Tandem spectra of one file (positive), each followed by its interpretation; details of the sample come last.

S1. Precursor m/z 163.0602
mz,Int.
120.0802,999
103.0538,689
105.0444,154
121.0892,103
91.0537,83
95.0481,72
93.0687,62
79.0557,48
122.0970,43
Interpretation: Small ions: 105.0444 C6H5N2+. No formula scored well. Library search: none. Retention time: 35 s.

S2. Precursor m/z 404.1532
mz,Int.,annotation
404.1532,999,C15H27NNaO10+ (precursor)
287.1098,193,C11H20NaO7+
242.0979,109,
156.0764,48,
143.0835,34,
Interpretation: Likely formula C15H27NO10 ([M+Na]+, ion C15H27NNaO10+). This scan alone may not settle the call. Retention time: 37 s.
Ranked candidates for C15H27NO10 [M+Na]+: CC(C)(COC1OC(CO)C(O)C(O)C1O)C(O)C(=O)NCCC(=O)O 0.15; other 0.85

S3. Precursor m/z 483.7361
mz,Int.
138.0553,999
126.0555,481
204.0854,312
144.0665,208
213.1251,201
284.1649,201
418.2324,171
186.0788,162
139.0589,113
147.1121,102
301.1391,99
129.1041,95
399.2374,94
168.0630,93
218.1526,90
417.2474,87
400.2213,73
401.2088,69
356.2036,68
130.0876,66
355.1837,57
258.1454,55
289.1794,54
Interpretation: Small ions: 147.1121 C6H15N2O2+, 144.0665 C6H10NO3+, 126.0555 C6H8NO2+. No formula scored well. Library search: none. Retention time: 52 s.

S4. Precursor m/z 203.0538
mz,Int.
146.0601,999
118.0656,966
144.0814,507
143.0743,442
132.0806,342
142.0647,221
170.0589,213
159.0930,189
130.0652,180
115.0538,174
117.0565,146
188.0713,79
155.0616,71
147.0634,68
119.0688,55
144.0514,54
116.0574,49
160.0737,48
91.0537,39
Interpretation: Small ions: 132.0806 C9H10N+, 115.0538 C9H7+. No formula scored well. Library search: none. Retention time: 55 s.

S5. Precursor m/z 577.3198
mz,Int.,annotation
189.1239,999,C8H17N2O3+
201.1240,913,C9H17N2O3+
171.0766,875,C7H11N2O3+
371.1924,826,
242.1132,756,C10H16N3O4+
270.1451,738,C12H20N3O4+
173.1285,725,C8H17N2O2+
173.0924,646,C7H13N2O3+
183.1127,614,C9H15N2O2+
343.1613,485,
272.1244,484,C11H18N3O5+
442.2303,458,C19H32N5O7+
577.3174,421,C24H45N6O10+ (precursor)
189.0873,419,C7H13N2O4+
353.1839,404,C16H25N4O5+
460.2413,403,C19H34N5O8+
252.1339,399,C12H18N3O3+
161.0919,384,C6H13N2O3+
145.0967,360,C6H13N2O2+
290.1711,350,C12H24N3O5+
377.2034,326,C15H29N4O7+
260.1232,320,
424.2203,315,C18H34NO10+
361.1703,292,
254.1142,267,C11H16N3O4+
341.1820,260,
359.1939,255,
389.2041,225,C16H29N4O7+
224.1036,208,C10H14N3O3+
290.1368,200,
372.1969,186,
432.2459,183,C18H34N5O7+
272.1613,181,C12H22N3O4+
343.1966,170,
541.2972,167,C24H41N6O8+
128.1049,149,
Interpretation: Likely CC(NC(=O)C(NC(=O)C(CO)NC(=O)C(NC(=O)C(N)C(C)C)C(C)O)C(C)O)C(=O)NC(C(=O)O)C(C)C or a close isomer (C24H44N6O10, [M+H]+). Likely class: Carboxylic acids and derivatives. Retention time: 74 s.
Ranked candidates for C24H44N6O10 [M+H]+: CC(NC(=O)C(NC(=O)C(CO)NC(=O)C(NC(=O)C(N)C(C)C)C(C)O)C(C)O)C(=O)NC(C(=O)O)C(C)C 0.71; other 0.29

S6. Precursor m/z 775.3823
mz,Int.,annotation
217.1184,999,C9H17N2O4+
559.2703,593,
775.3838,370,C32H55N8O14+ (precursor)
215.1389,315,C10H19N2O3+
187.1444,311,C9H19N2O2+
541.2623,299,
345.1422,201,
560.2773,170,C20H42N5O13+
561.2523,158,
286.1757,151,C13H24N3O4+
531.2767,145,
428.1796,137,
218.1199,127,
274.1018,112,
542.2650,106,
446.1913,105,
328.1510,94,
317.1472,90,
198.0886,82,C8H12N3O3+
346.1458,81,
373.2079,73,
513.2681,70,
412.2134,67,
523.2505,65,
271.1646,60,
357.1436,59,
327.1330,57,
490.2173,57,
216.0983,56,
199.1105,54,
430.2355,53,C23H32N3O5+
120.0662,53,C4H10NO3+
159.0771,50,C6H11N2O3+
187.0698,46,
287.1780,45,
355.1988,40,
Interpretation: Likely formula C32H54N8O14 ([M+H]+, ion C32H55N8O14+). Retention time: 125 s.

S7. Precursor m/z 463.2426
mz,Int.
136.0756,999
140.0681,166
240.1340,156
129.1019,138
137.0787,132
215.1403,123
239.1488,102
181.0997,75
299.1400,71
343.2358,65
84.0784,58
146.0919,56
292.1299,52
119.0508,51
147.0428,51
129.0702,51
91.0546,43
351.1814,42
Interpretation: Small ions: 146.0919 C5H12N3O2+, 129.0702 C10H9+. No formula scored well. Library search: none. Retention time: 149 s.

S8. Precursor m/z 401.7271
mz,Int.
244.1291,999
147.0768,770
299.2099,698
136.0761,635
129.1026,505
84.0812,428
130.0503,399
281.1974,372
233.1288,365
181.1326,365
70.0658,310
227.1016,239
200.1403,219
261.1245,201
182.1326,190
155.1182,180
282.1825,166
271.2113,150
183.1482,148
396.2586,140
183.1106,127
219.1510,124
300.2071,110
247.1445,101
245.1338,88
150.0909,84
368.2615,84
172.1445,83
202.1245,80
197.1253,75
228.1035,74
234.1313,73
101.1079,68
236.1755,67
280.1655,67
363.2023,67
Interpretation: Small ions: 130.0503 C5H8NO3+, 101.1079 C5H13N2+, 84.0812 C5H10N+, 70.0658 C4H8N+. Commonly read as 84.0812 (lysine or pipecolate immonium), 70.0658 (proline immonium), though other structures fit. No formula scored well. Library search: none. Retention time: 175 s.

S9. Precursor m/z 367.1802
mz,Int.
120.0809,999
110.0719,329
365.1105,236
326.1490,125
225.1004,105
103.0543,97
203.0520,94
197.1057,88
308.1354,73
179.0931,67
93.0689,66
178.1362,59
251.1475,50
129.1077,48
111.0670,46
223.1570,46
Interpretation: Small ions: 120.0809 C8H10N+, 103.0543 C8H7+. Commonly read as 120.0809 (phenylalanine immonium), though other structures fit. No formula scored well. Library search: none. Retention time: 176 s.

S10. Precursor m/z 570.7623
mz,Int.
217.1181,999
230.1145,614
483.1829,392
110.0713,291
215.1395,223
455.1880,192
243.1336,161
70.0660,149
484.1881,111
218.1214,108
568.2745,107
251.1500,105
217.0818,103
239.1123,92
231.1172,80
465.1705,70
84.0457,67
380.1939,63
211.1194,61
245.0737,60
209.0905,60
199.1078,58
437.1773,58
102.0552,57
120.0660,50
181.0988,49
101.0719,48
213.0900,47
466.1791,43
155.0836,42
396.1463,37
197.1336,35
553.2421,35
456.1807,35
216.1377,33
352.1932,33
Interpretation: Small ions: 120.0660 C4H10NO3+, 102.0552 C4H8NO2+, 70.0660 C4H8N+. No formula scored well. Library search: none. Retention time: 179 s.

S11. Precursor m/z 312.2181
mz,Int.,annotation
121.0647,999,C8H9O+
179.1061,414,C11H15O2+
161.0956,134,C11H13O+
312.2159,104,C17H30NO4+ (precursor)
122.0692,80,
180.1082,58,
133.0641,46,C9H9O+
103.0524,40,
93.0706,31,
149.0600,29,
164.9874,26,
Interpretation: Tentative composition C17H30NO4+. Retention time: 182 s.

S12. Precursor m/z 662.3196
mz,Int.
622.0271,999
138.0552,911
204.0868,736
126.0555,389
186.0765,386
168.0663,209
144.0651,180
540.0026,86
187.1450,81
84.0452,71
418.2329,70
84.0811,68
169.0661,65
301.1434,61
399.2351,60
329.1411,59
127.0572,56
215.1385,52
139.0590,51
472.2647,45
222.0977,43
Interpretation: Small ions: 168.0663 C8H10NO3+, 144.0651 C6H10NO3+, 126.0555 C6H8NO2+, 84.0811 C5H10N+, 84.0452 C4H6NO+. No formula scored well. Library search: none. Retention time: 185 s.

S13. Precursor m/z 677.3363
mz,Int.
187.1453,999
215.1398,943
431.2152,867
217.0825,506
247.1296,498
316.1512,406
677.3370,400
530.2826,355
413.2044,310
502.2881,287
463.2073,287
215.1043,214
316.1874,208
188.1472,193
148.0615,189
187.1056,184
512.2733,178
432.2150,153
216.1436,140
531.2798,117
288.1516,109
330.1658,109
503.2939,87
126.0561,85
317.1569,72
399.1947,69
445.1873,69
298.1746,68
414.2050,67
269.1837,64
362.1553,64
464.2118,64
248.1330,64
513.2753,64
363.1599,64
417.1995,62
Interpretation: Mass differences fit C6H10O4 to 531.2798. Small ions: 126.0561 C6H8NO2+. No formula scored well. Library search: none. Retention time: 187 s.

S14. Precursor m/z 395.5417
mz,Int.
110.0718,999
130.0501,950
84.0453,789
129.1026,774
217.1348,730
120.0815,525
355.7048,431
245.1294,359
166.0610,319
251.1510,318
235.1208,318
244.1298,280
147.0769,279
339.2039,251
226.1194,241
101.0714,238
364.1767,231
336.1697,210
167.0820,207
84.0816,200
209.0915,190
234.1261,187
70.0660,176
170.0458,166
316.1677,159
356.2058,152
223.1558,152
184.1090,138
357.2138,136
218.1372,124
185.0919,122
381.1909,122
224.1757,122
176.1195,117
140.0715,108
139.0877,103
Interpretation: Small ions: 140.0715 C7H10NO2+, 139.0877 C7H11N2O+, 130.0501 C5H8NO3+, 120.0815 C8H10N+, 101.0714 C4H9N2O+, 84.0816 C5H10N+, 84.0453 C4H6NO+, 70.0660 C4H8N+. Commonly read as 120.0815 (phenylalanine immonium), 84.0816 (lysine or pipecolate immonium), 84.0453 (glutamate or glutamine fragment), though other structures fit. No formula scored well. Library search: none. Retention time: 192 s.

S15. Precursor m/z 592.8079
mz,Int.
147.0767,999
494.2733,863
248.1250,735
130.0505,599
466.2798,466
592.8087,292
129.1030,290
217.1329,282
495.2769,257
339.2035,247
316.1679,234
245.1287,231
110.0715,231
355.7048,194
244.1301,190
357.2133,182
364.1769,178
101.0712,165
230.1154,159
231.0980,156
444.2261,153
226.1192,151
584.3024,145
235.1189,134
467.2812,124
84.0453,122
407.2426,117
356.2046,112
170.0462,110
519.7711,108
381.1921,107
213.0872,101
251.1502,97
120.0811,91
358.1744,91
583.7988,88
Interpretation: Small ions: 147.0767 C5H11N2O3+, 130.0505 C5H8NO3+, 129.1030 C6H13N2O+, 120.0811 C8H10N+, 101.0712 C4H9N2O+, 84.0453 C4H6NO+. No formula scored well. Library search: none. Retention time: 192 s.

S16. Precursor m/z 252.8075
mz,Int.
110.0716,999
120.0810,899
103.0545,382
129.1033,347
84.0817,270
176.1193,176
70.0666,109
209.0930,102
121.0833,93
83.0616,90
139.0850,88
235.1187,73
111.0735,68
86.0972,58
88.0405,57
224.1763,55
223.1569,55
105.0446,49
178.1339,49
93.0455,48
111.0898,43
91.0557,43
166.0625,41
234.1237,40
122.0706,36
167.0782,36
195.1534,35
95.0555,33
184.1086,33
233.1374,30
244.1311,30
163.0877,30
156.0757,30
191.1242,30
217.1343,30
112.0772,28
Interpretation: No formula scored well. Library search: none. Retention time: 196 s.

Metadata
Source given for the study: food fermentation metagenome
Instrument: maXis
Study design: Untargeted LC-MS/MS metabolomics of a plate of fermented food samples (pickles, yogurt, tempeh, miso, bread, chocolate, salami and others) from the Global FoodOmics project. Samples are ethanol extracts with no designed treatment comparison; foods differ by type.
Preparation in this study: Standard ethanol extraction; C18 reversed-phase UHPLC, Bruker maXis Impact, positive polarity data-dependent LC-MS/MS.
This injection: material: Yogurt_fruit_variety_whole_milk; method: maXis Impact, C18 RP-UHPLC, positive mode LC-MS/MS; food description: strawberry greek yogurt; dose: 12 uL injection; extract: ethanol
Title: GFOP - Food - Plate4 fermented
